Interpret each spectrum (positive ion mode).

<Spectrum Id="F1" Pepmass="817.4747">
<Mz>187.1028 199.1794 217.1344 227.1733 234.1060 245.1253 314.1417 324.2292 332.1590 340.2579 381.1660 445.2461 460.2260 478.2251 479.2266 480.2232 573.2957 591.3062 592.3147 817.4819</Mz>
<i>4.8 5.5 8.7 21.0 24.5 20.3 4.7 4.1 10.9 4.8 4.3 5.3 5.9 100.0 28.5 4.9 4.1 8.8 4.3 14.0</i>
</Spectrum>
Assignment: Likely formula C40H64N8O10 ([M+H]+, ion C40H65N8O10+). (p = 0.71). RT 252 s.
Annotated peaks: 817.4819: C40H65N8O10+ (precursor) | 591.3062: C23H43N8O10+ | 573.2957: C23H41N8O9+ | 340.2579: C18H34N3O3+ | 217.1344: C13H17N2O+ | 199.1794: C11H23N2O+

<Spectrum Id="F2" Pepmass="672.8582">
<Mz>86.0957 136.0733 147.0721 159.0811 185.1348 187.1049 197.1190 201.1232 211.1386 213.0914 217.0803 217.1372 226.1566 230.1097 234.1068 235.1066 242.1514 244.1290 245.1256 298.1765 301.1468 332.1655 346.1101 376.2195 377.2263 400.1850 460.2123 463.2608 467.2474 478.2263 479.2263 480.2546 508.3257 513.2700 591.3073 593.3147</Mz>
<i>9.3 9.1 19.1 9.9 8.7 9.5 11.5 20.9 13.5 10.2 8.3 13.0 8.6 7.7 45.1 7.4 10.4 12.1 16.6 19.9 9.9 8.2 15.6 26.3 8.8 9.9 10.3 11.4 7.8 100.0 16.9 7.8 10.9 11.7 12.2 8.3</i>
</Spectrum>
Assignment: Low-mass fragments fit 86.0957 C5H12N+. RT 253 s.

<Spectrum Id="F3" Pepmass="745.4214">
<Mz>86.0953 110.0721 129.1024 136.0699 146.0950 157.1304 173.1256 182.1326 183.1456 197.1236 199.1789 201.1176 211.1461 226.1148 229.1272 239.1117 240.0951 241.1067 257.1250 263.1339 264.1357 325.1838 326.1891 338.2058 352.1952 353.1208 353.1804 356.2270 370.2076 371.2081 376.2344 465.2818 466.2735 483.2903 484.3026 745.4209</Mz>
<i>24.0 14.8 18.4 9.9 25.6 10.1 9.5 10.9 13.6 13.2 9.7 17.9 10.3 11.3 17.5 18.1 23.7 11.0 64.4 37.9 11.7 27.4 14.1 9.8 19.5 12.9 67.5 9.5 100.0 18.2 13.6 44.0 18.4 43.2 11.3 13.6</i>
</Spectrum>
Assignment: Low-mass fragments fit 129.1024 C6H13N2O+, 86.0953 C5H12N+. RT 255 s.

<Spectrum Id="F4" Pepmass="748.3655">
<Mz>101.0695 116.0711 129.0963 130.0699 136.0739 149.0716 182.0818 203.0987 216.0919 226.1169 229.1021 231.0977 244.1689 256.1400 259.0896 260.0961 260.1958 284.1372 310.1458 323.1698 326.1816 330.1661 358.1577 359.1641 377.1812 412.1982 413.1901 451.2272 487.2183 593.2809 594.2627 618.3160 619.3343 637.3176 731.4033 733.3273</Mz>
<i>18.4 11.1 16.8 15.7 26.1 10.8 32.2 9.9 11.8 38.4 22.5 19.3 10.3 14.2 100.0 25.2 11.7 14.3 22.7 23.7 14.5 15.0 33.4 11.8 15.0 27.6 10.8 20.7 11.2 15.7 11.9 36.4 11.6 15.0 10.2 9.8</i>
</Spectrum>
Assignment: Low-mass fragments fit 116.0711 C5H10NO2+, 101.0695 C4H9N2O+. RT 264 s.

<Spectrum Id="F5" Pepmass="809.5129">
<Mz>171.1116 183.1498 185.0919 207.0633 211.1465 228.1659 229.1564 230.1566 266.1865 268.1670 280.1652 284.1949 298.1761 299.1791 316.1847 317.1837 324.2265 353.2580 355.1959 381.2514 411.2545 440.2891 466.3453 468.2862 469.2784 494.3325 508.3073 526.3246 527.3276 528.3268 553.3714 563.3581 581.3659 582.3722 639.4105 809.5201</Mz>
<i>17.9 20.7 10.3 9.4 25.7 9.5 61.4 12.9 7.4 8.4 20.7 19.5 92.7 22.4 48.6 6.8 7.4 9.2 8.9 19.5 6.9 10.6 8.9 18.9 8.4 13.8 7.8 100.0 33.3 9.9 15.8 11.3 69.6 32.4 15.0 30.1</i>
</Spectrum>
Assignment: Ion formula probably C39H69N8O10+. (p = 0.58). RT 268 s.
Annotated peaks: 809.5201: C39H69N8O10+ (precursor) | 563.3581: C32H51O8+ | 468.2862: C27H38N3O4+ | 440.2891: C26H38N3O3+ | 353.2580: C23H33N2O+ | 324.2265: C17H30N3O3+ | 284.1949: C14H26N3O3+ | 280.1652: C14H22N3O3+ | 266.1865: C14H24N3O2+ | 211.1465: C16H19+ | 185.0919: C8H13N2O3+ | 183.1498: C10H19N2O+ | 171.1116: C8H15N2O2+

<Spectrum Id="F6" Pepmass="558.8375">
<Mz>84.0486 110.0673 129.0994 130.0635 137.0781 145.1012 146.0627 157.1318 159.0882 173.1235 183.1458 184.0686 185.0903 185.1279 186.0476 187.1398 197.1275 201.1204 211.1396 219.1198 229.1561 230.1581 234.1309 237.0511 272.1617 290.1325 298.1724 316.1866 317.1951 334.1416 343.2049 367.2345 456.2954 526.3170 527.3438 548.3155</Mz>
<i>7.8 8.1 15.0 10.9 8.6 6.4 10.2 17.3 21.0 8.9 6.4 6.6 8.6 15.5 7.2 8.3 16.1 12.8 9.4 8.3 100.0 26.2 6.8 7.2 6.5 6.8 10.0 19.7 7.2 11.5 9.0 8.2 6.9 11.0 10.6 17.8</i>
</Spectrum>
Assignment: Low-mass fragments fit 145.1012 C11H13+. RT 271 s.

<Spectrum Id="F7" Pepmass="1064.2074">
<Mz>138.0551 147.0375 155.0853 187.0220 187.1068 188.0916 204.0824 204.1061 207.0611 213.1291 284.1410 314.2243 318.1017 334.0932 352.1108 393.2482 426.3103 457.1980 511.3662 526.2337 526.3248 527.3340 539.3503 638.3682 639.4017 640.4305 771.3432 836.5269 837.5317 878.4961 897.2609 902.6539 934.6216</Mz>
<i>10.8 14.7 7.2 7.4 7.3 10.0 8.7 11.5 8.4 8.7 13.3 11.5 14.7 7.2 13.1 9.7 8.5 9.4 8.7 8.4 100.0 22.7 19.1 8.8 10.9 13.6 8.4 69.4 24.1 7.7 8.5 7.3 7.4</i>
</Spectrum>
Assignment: Low-mass fragments fit 155.0853 C12H11+, 138.0551 C7H8NO2+. RT 272 s.

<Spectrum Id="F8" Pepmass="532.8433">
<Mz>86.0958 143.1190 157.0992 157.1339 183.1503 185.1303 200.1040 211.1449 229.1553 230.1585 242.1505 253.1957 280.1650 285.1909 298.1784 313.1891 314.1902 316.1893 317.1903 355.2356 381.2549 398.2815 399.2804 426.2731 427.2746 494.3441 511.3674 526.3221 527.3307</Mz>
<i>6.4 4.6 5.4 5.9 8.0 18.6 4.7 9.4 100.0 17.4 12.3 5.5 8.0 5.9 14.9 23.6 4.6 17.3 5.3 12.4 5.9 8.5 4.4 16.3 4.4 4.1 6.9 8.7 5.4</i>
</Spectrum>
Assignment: Low-mass fragments fit 157.1339 C8H17N2O+, 86.0958 C5H12N+. RT 272 s.

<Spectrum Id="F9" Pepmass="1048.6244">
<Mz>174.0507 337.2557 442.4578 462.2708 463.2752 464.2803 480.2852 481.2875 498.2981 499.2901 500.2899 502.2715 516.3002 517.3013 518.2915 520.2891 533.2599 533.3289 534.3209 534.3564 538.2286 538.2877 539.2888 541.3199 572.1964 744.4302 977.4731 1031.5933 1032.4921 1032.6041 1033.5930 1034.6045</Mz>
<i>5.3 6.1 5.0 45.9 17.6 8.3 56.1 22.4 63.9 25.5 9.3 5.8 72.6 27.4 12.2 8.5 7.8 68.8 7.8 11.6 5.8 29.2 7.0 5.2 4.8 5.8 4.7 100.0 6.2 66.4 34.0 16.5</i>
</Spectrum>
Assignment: Ion formula probably C52H94N3O14S2+. Another ion of the same compound would help confirm this. (p = 0.89). RT 277 s.
Annotated peaks: 1034.6045: C51H92N3O14S2+ (CH2 lost) | 1033.5930: C51H91N3O14S2+• | 1031.5933: C52H91N2O14S2+ (NH3 lost) | 442.4578: C28H60NO2+ | 174.0507: C5H8N3O4+

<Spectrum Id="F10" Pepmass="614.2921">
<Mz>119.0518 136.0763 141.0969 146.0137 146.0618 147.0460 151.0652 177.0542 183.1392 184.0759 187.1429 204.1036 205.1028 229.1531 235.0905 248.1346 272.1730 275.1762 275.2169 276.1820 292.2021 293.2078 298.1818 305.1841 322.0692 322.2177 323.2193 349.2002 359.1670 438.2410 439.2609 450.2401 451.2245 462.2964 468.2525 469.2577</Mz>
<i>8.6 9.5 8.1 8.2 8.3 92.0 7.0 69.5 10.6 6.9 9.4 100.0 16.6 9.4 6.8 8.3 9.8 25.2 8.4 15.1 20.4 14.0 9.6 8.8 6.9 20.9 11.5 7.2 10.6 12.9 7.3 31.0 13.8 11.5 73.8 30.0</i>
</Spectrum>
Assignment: Low-mass fragments fit 136.0763 C8H10NO+. RT 284 s.

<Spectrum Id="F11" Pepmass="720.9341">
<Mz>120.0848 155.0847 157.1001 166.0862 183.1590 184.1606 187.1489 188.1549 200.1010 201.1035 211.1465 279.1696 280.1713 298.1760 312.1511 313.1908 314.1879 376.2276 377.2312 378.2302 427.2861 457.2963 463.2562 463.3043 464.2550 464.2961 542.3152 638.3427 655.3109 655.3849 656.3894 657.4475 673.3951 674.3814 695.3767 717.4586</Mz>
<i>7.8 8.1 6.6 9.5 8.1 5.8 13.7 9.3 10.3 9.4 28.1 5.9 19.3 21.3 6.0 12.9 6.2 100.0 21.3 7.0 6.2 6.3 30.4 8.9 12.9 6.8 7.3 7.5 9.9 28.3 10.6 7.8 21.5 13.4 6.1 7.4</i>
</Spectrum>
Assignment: Low-mass fragments fit 155.0847 C12H11+. RT 295 s.

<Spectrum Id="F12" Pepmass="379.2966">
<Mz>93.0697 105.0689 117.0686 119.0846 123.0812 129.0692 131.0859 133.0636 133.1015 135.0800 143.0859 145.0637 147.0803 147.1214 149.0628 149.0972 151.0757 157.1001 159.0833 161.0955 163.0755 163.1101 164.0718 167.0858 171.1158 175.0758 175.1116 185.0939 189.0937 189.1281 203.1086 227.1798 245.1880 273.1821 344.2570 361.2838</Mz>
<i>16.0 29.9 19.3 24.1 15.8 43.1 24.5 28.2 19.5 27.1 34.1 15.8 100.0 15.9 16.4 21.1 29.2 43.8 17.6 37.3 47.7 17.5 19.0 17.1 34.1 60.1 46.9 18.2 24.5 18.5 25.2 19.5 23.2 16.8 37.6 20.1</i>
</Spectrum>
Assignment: Formula candidates: C22H39N2O3+ (score 0.40, explains 88%). Losses from the precursor: H2O to 361.2838, H2O + NH3 to 344.2570. Low-mass fragments fit 143.0859 C11H11+, 133.1015 C10H13+, 131.0859 C10H11+, 129.0692 C10H9+, 123.0812 C8H11O+, 93.0697 C7H9+. RT 307 s.

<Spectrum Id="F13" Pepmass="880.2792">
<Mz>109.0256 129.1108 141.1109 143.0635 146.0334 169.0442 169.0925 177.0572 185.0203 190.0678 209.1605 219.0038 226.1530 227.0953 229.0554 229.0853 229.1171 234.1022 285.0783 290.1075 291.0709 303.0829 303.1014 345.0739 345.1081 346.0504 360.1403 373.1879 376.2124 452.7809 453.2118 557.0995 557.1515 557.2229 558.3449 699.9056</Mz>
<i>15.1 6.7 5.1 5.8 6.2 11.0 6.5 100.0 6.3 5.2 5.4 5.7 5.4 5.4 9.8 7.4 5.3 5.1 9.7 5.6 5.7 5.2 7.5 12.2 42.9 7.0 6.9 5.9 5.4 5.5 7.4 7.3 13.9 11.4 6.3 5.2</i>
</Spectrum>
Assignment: Ion formula probably C40H50NO21+. This scan alone may not settle the call. (p = 0.85). RT 318 s.
Annotated peaks: 453.2118: C23H33O9+ | 376.2124: C21H30NO5+ | 345.0739: C21H13O5+ | 303.1014: C20H15O3+ | 291.0709: C11H15O9+ | 290.1075: C8H20NO10+ | 229.0853: C14H13O3+ | 229.0554: C6H13O9+ | 177.0572: C13H7N+•

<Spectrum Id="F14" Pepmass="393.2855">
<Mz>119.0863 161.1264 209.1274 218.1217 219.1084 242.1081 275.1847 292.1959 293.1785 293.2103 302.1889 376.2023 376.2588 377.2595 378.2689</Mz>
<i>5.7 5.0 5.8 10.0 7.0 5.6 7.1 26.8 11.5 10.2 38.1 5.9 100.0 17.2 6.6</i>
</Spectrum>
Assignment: Tentatively CC(C)(C)C(=O)Nc1cc(NC(=O)C(C)(C)C)cc(NC(=O)C(C)(C)C)c1 (C21H33N3O3, [M+NH4]+). Class: Benzene and substituted derivatives. (p = 0.63). RT 347 s.
Annotated peaks: 376.2588: C21H34N3O3+ (NH3 lost) | 302.1889: C19H26O3+• | 293.2103: C18H29O3+ (C3H8N4 lost) | 275.1847: C15H23N4O+ (C6H14O2 lost) | 209.1274: C11H17N2O2+ (C10H20N2O lost) | 119.0863: C9H11+
Ranked candidates for C21H33N3O3 [M+NH4]+: CC(C)(C)C(=O)Nc1cc(NC(=O)C(C)(C)C)cc(NC(=O)C(C)(C)C)c1: 0.63 | N-[3,5-bis(2-methylbutanoylamino)phenyl]-2-methylbutanamide, CCC(C)C(=O)Nc1cc(NC(=O)C(C)CC)cc(NC(=O)C(C)CC)c1: 0.05 | other: 0.32

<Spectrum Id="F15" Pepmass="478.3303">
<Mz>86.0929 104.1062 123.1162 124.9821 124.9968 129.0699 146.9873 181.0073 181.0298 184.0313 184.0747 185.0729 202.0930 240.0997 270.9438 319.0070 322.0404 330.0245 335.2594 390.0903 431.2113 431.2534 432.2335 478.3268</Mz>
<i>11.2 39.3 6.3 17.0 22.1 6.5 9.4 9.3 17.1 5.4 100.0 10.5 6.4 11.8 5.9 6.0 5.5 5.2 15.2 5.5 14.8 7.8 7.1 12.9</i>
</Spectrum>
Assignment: Ion formula probably C24H49NO6P+. Class: Glycerophospholipids. (p = 0.76). RT 364 s.
Annotated peaks: 478.3268: C24H49NO6P+ (precursor) | 335.2594: C21H35O3+ (C3H14NO3P lost) | 184.0747: C12H10NO+ | 129.0699: C10H9+ | 123.1162: C9H15+ | 104.1062: C5H14NO+

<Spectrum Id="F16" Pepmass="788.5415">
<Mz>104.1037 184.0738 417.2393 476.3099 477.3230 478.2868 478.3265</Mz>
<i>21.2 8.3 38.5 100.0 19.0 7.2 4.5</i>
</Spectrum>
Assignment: Ion formula probably C42H79NO10P+. Class: Glycerophospholipids. (p = 0.71). RT 372 s.
Annotated peaks: 477.3230: C28H45O6+ | 476.3099: C24H47NO6P+

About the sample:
Source: Mus musculus
Mass spectrometer: maXis
Background: antibiotic treated (ampicillin, vancomycin, neomycin, metronidazole)
Extract: methanol-water (7:3)
Material: stomach
Health: healthy
Method: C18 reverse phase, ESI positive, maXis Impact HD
Treatment: vehicle gavage
Project: Antibiotic Mice All Tissue
